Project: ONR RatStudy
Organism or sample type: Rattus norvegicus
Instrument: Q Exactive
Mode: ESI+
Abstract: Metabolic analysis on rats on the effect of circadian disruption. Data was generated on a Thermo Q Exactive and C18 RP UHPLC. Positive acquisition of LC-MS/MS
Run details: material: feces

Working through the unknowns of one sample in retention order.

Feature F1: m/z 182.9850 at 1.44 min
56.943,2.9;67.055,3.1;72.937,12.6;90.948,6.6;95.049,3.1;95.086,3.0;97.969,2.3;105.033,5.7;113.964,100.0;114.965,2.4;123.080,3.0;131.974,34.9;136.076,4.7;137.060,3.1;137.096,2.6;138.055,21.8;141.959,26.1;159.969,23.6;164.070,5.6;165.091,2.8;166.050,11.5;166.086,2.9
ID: Likely inorganic or metal-containing ion. Confidence 0.80.

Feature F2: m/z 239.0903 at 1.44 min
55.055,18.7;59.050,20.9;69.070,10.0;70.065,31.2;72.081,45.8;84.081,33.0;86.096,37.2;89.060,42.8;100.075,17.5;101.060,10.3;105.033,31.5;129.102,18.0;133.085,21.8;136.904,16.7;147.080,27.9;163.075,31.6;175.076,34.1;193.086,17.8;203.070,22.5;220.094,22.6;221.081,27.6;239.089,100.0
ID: Mass differences fit 2 H2O to 203.070, CH2O2 to 193.086, CH2O2 + H2O to 175.076. Low-mass fragments fit 89.060 C4H9O2+, 86.096 C5H12N+, 84.081 C5H10N+, 72.081 C4H10N+, 70.065 C4H8N+, 69.070 C5H9+, 59.050 C3H7O+, 55.055 C4H7+. Commonly read as 89.060 (polyethylene glycol unit), 86.096 (leucine or isoleucine immonium), 84.081 (lysine or pipecolate immonium), though other structures fit.

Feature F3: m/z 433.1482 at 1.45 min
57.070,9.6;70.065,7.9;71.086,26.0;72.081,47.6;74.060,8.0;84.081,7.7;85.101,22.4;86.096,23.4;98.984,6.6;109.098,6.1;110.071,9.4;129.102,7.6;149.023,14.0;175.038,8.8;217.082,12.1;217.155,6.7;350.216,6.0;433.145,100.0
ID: Low-mass fragments fit 110.071 C5H8N3+, 86.096 C5H12N+, 85.101 C6H13+, 84.081 C5H10N+, 74.060 C3H8NO+, 72.081 C4H10N+, 71.086 C5H11+, 70.065 C4H8N+, 57.070 C4H9+. Commonly read as 110.071 (histidine immonium), 86.096 (leucine or isoleucine immonium), 84.081 (lysine or pipecolate immonium), though other structures fit. Formula candidates: C21H22N4NaO5+ 0.08.
